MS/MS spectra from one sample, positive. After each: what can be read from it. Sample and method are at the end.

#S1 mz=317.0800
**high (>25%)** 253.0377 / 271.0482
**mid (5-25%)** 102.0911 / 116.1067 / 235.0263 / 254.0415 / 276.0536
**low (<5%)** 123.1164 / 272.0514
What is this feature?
Low-mass fragments fit 116.1067 C6H14NO+, 102.0911 C5H12NO+. RT = 2.7 min

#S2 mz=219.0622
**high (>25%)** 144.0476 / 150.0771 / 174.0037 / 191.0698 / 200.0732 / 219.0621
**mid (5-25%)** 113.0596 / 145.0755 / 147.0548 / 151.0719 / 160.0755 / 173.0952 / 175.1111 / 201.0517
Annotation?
Best ion formula, uncertain: C10H12NaO4+. RT = 2.8 min

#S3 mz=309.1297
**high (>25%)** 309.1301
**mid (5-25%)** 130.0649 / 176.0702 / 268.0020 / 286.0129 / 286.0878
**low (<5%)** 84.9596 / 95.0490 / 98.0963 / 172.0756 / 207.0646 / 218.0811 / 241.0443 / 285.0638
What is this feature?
Best ion formula, uncertain: C14H22NaO6+. This ion alone may not settle the call. RT = 2.9 min

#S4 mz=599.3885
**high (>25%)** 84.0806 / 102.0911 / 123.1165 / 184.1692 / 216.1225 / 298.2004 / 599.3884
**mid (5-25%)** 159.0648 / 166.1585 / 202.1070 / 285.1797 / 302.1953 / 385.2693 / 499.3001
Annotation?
Candidate ion formulas, none certain: C31H55N2O9+ (score 0.65, explains 95%). If C31H55N2O9+: peaks explained: 499.3001 C25H43N2O8+, 385.2693 C20H37N2O5+, 302.1953 C15H28NO5+, 298.2004 C16H28NO4+, 285.1797 C14H25N2O4+, 216.1225 C10H18NO4+, 202.1070 C9H16NO4+, 184.1692 C11H22NO+, 166.1585 C11H20N+, 159.0648 C7H11O4+, 123.1165 C9H15+, 102.0911 C5H12NO+, 84.0806 C5H10N+. RT = 2.9 min

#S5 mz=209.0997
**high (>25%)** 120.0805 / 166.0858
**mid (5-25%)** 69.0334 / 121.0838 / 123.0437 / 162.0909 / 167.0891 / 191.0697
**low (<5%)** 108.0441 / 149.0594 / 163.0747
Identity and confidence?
[M+H]+ of C11H13NO3, probably N-acetylphenylalanine, CC(=O)NC(Cc1ccccc1)C(=O)O. Likely class: Carboxylic acids and derivatives. The selected precursor is its M+1 isotope peak. RT = 2.9 min

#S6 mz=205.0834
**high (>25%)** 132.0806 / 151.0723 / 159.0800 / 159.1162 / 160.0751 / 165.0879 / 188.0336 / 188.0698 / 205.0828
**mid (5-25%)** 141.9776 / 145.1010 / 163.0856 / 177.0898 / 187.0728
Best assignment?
Neutral losses: H2O to 187.0728, CO to 177.0898. Low-mass fragments fit 132.0806 C9H10N+. RT = 2.9 min

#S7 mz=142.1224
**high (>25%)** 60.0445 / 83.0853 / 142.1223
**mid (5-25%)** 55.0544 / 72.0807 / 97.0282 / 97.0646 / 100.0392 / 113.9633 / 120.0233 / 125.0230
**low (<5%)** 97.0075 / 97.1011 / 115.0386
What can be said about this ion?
C8H16NO+; most likely C8H15NO as [M+H]+. No structure assigned. RT = 2.9 min.
Fragment ions: m/z 55.0544 C4H7+ (C4H9NO lost); m/z 60.0445 C2H6NO+ (C6H10 lost); m/z 72.0807 C4H10N+ (C4H6O lost); m/z 83.0853 C6H11+ (C2H5NO lost); m/z 97.0646 C6H9O+ (C2H7N lost); m/z 97.1011 C7H13+ (CH3NO lost); m/z 142.1223 C8H16NO+ precursor

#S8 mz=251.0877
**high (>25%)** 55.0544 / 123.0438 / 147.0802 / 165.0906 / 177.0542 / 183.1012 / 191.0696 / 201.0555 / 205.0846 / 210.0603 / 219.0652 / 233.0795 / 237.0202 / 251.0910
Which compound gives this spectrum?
Best ion formula, uncertain: C13H15O5+. RT = 2.9 min.
Fragment ions: m/z 55.0544 C4H7+; m/z 123.0438 C7H7O2+; m/z 147.0802 C10H11O+; m/z 165.0906 C10H13O2+ (C3H2O3 lost); m/z 177.0542 C10H9O3+ (C3H6O2 lost); m/z 191.0696 C11H11O3+ (C2H4O2 lost); m/z 205.0846 C12H13O3+ (CH2O2 lost); m/z 219.0652 C12H11O4+ (CH4O lost); m/z 233.0795 C13H13O4+ (H2O lost); m/z 251.0910 C13H15O5+ precursor

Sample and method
Species: Alternaria
Mass spectrometer: Q Exactive
Material: fungal culture extract
Extract: ethyl acetate
Time: 3 weeks
Method: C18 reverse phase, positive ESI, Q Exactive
Project: Chemical and Genetic Fungal Diversity
